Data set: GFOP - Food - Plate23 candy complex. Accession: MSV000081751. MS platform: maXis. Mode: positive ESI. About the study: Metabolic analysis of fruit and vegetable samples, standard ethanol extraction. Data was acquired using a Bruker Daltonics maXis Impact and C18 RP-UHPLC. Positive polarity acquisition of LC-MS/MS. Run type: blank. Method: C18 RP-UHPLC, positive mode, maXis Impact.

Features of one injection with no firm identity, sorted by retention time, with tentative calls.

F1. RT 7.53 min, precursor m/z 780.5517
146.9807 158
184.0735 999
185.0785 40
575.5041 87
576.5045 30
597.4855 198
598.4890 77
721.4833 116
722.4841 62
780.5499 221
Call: Best ion formula, uncertain: C42H80NNaO8P+.
Annotated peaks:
780.5499 C42H80NNaO8P+ precursor
146.9807 C2H5NaO4P+

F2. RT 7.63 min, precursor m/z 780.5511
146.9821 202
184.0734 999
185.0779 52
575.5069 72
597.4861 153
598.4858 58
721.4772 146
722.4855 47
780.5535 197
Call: Best ion formula, uncertain: C42H80NNaO8P+. Class: Glycerophospholipids.
Annotated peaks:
780.5535 C42H80NNaO8P+ precursor
721.4772 C39H71NaO8P+
146.9821 C2H5NaO4P+

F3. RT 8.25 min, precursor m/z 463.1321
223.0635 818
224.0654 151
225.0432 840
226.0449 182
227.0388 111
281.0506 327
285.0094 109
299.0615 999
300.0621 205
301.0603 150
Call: Unknown.

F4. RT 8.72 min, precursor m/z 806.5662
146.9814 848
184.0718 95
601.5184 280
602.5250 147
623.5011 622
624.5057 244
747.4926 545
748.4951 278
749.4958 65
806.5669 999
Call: Best ion formula, uncertain: C44H82NNaO8P+.
Annotated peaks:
806.5669 C44H82NNaO8P+ precursor
748.4951 C41H74NaO8P+•
747.4926 C41H73NaO8P+
601.5184 C39H69O4+
146.9814 C2H5NaO4P+

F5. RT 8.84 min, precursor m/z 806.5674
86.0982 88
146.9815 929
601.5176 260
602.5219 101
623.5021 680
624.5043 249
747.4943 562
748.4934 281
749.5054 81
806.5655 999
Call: Best ion formula, uncertain: C44H82NNaO8P+. Class: Glycerophospholipids.
Annotated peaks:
806.5655 C44H82NNaO8P+ precursor
749.5054 C41H75NaO8P+
747.4943 C41H73NaO8P+
146.9815 C2H5NaO4P+

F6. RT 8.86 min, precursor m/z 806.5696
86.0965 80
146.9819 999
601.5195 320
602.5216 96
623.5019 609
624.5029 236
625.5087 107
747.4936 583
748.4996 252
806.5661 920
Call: Best ion formula, uncertain: C44H82NNaO8P+. Class: Glycerophospholipids.
Annotated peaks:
806.5661 C44H82NNaO8P+ precursor
747.4936 C41H73NaO8P+
146.9819 C2H5NaO4P+
86.0965 C5H12N+

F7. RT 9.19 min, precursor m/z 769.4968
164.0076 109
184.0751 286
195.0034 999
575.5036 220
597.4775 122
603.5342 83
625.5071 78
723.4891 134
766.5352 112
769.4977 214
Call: Ion C40H75NaO10P+, likely [M+Na]+ of C40H75O10P; structure open.
Annotated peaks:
769.4977 C40H75NaO10P+ precursor
723.4891 C39H73NaO8P+
603.5342 C39H71O4+
575.5036 C37H67O4+
164.0076 C6H5NaO4+•

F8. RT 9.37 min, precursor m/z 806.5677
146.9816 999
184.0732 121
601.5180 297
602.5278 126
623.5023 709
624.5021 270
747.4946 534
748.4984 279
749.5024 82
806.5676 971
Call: Best ion formula, uncertain: C44H82NNaO8P+. Class: Glycerophospholipids.
Annotated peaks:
806.5676 C44H82NNaO8P+ precursor
748.4984 C41H74NaO8P+•
747.4946 C41H73NaO8P+
146.9816 C2H5NaO4P+

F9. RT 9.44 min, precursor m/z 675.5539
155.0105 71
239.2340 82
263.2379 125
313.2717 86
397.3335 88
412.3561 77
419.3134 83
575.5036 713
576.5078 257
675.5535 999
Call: Best ion formula, uncertain: C40H76NaO6+.
Annotated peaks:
675.5535 C40H76NaO6+ precursor
575.5036 C37H67O4+
419.3134 C24H44NaO4+
313.2717 C19H37O3+

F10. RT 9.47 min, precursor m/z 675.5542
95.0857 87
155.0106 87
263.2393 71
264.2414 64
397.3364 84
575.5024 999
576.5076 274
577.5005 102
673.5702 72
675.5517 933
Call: Best ion formula, uncertain: C40H76NaO6+.
Annotated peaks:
675.5517 C40H76NaO6+ precursor
95.0857 C7H11+

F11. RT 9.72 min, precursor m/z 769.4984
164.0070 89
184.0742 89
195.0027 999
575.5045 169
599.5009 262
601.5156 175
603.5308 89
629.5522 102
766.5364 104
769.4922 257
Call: Best ion formula, uncertain: C40H75NaO10P+. A better scan would help confirm this.
Annotated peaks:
769.4922 C40H75NaO10P+ precursor
575.5045 C37H67O4+
195.0027 C3H9NaO6P+

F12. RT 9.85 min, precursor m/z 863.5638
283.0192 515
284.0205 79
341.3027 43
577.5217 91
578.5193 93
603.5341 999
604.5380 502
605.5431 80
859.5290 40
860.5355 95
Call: Ion C45H84O13P+, likely [M+H]+ of C45H83O13P; structure open.
Annotated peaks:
604.5380 C39H72O4+•
603.5341 C39H71O4+
341.3027 C21H41O3+
283.0192 C8H12O9P+

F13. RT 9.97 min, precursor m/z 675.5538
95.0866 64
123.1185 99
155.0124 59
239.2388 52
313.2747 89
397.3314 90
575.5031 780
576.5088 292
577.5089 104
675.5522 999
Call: Best ion formula, uncertain: C40H76NaO6+.
Annotated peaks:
675.5522 C40H76NaO6+ precursor
575.5031 C37H67O4+
397.3314 C24H45O4+

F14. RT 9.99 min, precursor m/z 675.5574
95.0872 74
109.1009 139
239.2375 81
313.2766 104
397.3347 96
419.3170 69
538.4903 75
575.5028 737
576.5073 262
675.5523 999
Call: Best ion formula, uncertain: C40H76NaO6+.
Annotated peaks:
675.5523 C40H76NaO6+ precursor
575.5028 C37H67O4+
239.2375 C16H31O+
109.1009 C8H13+

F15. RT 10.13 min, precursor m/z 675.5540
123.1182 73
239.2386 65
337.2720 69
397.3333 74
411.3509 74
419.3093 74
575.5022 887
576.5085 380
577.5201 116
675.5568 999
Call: Unassigned.

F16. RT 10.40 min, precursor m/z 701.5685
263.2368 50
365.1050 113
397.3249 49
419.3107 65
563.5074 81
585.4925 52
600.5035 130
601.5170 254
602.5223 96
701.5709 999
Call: Best ion formula, uncertain: C42H78NaO6+.
Annotated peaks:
701.5709 C42H78NaO6+ precursor
419.3107 C24H44NaO4+
263.2368 C18H31O+

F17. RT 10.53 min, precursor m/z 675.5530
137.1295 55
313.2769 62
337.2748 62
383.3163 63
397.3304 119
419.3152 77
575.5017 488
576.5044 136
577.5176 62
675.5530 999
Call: Best ion formula, uncertain: C40H76NaO6+.
Annotated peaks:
675.5530 C40H76NaO6+ precursor
397.3304 C24H45O4+
383.3163 C23H43O4+

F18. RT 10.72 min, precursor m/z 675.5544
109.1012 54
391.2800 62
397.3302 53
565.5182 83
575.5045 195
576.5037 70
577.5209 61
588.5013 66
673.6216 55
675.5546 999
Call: Ion C40H76NaO6+, likely [M+Na]+ of C40H76O6; structure open.
Annotated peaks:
675.5546 C40H76NaO6+ precursor
575.5045 C37H67O4+
565.5182 C36H69O4+
397.3302 C24H45O4+
391.2800 C22H40NaO4+
109.1012 C8H13+

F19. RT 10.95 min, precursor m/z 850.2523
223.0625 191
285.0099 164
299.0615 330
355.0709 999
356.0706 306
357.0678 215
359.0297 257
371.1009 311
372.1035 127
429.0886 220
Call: Likely siloxane background ion.

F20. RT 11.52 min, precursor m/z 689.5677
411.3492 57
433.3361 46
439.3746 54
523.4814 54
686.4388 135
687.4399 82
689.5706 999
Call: Best ion formula, uncertain: C43H77O6+. A better scan would help confirm this.

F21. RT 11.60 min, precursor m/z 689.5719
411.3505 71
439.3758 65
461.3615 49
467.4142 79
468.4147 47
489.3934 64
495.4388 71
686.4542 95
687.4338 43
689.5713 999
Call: Best ion formula, uncertain: C43H77O6+. Class: Glycerolipids.
Annotated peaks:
689.5713 C43H77O6+ precursor
495.4388 C31H59O4+
489.3934 C31H53O4+
461.3615 C29H49O4+
439.3758 C27H51O4+

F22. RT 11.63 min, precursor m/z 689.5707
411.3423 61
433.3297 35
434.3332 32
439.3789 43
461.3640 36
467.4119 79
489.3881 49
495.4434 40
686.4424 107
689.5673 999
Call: The ion is C41H78NaO6+. A better scan would help confirm this.

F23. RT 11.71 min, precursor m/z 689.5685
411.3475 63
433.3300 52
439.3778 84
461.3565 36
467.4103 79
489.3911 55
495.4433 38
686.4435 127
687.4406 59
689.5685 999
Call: The ion is C41H78NaO6+.

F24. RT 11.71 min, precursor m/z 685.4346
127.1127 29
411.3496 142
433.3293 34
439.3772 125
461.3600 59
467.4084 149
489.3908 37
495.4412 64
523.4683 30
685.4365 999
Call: The ion is C42H63NaO4P+. This ion alone may not settle the call.

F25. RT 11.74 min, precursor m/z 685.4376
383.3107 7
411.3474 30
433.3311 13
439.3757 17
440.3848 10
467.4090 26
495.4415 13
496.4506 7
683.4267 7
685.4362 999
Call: The ion is C42H63NaO4P+. This ion alone may not settle the call.

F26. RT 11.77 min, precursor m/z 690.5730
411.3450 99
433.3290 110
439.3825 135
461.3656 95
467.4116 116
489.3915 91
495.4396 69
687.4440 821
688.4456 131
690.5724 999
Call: The ion is C41H78NaO6+. What was isolated is the M+1 isotope of that ion.

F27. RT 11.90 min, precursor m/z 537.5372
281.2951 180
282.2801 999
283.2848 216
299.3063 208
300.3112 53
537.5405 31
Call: The ion is C34H69N2O2+.

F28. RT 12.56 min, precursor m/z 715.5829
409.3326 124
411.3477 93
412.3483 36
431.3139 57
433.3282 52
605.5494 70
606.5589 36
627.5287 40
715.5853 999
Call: The ion is C43H80NaO6+. Class: Glycerolipids.
Annotated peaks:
715.5853 C43H80NaO6+ precursor
431.3139 C25H44NaO4+
411.3477 C25H47O4+
